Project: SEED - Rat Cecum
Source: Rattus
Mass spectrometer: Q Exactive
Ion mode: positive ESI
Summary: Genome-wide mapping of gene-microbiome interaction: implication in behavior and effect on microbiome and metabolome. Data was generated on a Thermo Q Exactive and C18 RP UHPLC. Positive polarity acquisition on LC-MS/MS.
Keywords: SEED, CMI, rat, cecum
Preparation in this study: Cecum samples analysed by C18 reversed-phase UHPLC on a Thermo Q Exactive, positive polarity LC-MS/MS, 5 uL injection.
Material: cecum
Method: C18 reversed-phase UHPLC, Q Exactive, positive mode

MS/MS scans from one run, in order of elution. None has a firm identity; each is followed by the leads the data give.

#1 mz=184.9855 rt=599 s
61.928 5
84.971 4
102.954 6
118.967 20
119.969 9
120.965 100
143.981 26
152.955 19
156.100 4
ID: Likely inorganic or metal-containing ion. (p = 0.80)

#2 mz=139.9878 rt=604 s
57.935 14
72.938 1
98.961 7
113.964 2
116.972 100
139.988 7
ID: Likely inorganic or metal-containing ion. (p = 0.80)

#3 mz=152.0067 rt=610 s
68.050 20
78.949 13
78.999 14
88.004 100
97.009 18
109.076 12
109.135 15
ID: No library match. Formula: undetermined.

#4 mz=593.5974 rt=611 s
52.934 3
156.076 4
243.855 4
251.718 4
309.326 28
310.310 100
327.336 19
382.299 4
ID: Likely CCCCCCCCCCCCCCCCCC(=O)NCCNC(=O)CCCCCCCCCCCCCCCCC or a close isomer (C38H76N2O2, [M+H]+). Likely class: Fatty Acyls. (p = 0.74).
Possible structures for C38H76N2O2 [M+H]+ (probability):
CCCCCCCCCCCCCCCCCC(=O)NCCNC(=O)CCCCCCCCCCCCCCCCC (0.74)
not listed (0.26)
Assigned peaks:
327.336 C20H43N2O+
310.310 C20H40NO+
309.326 C20H41N2+

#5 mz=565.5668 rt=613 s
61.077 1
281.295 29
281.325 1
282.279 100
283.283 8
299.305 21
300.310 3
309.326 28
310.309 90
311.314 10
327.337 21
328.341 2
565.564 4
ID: Likely N-[2-(hexadecanoylamino)ethyl]octadecanamide, CCCCCCCCCCCCCCCCCC(=O)NCCNC(=O)CCCCCCCCCCCCCCC or a close isomer (C36H72N2O2, [M+H]+). Likely class: Fatty Acyls. (p = 0.73).
Possible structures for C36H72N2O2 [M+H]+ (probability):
N-[2-(hexadecanoylamino)ethyl]octadecanamide, CCCCCCCCCCCCCCCCCC(=O)NCCNC(=O)CCCCCCCCCCCCCCC (0.73)
not listed (0.27)
Assigned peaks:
565.564 precursor
327.337 C20H43N2O+
310.309 C20H40NO+
309.326 C20H41N2+
299.305 C18H39N2O+
282.279 C18H36NO+
281.295 C18H37N2+

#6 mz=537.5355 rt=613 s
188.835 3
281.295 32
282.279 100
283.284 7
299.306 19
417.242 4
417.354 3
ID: Tentatively N-[2-(hexadecanoylamino)ethyl]hexadecanamide, CCCCCCCCCCCCCCCC(=O)NCCNC(=O)CCCCCCCCCCCCCCC or a related isomer (C34H68N2O2, [M+H]+). Likely class: Fatty Acyls. (p = 0.68).
Possible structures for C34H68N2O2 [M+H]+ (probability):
N-[2-(hexadecanoylamino)ethyl]hexadecanamide, CCCCCCCCCCCCCCCC(=O)NCCNC(=O)CCCCCCCCCCCCCCC (0.68)
not listed (0.32)
Assigned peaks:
299.306 C18H39N2O+
282.279 C18H36NO+
281.295 C18H37N2+

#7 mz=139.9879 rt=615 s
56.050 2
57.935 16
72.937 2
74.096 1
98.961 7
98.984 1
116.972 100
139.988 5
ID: Likely inorganic or metal-containing ion. This scan alone may not settle the call. (p = 0.78)

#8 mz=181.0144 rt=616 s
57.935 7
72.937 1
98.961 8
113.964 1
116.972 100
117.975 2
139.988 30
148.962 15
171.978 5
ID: Likely inorganic or metal-containing ion. (p = 0.80)
